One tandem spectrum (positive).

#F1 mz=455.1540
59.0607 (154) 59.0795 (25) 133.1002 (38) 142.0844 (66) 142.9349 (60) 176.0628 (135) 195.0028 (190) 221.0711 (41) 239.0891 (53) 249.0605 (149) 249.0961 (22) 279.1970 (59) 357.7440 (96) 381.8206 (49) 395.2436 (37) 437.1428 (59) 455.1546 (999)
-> Precursor loses H2O to 437.1428. Fragments with one fitting formula: 59.0607 C2H7N2+. Candidate ion formulas, none certain: C22H23N4O7+, score 0.25; C25H28ClN2O2S+, score 0.23. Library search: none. tR 21.1 min.

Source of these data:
Sample origin: Homo sapiens
Mass spectrometer: 6545 Q-TOF LC/MS
Gradient duration: 120 min
Dose: 10 uL injection
Study: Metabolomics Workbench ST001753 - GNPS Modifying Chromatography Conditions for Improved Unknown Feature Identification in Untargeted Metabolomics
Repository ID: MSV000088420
